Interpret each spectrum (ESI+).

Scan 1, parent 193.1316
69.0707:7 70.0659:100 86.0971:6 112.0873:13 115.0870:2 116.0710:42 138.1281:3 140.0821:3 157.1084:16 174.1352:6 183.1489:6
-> Unknown. RT 1.3 min.

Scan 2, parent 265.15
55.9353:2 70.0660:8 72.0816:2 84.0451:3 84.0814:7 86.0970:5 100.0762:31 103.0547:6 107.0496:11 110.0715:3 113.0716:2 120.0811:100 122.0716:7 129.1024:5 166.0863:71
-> Unknown. RT 0.5 min.

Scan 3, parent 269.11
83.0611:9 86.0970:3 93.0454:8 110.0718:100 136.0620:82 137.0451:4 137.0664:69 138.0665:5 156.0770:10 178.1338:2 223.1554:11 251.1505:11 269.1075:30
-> No annotation. RT 0.3 min.

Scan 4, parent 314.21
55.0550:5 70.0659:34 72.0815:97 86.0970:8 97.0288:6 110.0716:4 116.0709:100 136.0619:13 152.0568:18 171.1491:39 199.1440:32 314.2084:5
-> No confident match or formula. RT 1.5 min.

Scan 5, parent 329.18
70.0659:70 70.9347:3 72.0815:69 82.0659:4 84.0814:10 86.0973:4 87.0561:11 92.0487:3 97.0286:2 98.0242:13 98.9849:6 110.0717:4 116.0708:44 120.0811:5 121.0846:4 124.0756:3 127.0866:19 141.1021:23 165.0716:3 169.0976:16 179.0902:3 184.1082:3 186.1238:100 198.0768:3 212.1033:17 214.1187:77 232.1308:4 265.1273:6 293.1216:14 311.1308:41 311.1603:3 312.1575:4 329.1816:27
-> No confident match or formula. RT 0.8 min.

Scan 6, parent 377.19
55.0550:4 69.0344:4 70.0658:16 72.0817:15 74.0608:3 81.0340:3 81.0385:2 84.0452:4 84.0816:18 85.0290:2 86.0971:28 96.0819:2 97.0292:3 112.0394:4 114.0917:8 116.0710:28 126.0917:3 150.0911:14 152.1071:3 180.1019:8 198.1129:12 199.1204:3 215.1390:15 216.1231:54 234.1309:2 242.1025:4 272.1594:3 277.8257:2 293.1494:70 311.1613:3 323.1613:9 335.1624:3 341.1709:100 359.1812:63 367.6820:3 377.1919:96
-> No confident match or formula. RT 0.7 min.

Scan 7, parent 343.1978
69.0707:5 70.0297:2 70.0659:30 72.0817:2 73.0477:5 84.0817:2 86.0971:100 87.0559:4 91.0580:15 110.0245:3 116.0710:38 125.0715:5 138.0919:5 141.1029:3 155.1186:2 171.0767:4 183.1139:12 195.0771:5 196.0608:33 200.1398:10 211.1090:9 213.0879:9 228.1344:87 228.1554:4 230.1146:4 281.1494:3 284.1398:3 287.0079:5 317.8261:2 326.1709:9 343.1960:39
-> No annotation. RT 1.1 min.

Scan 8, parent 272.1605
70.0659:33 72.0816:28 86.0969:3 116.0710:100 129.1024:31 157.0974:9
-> No confident match or formula. RT 0.9 min.

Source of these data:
Sample origin: Pestalotiopsis
Instrument: Q Exactive Plus
Preparation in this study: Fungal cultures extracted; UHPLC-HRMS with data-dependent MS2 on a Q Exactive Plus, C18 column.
Method: UHPLC-HRMS ddMS2 C18 Q Exactive Plus
Data set: environmental fungi dataset 01
Tags: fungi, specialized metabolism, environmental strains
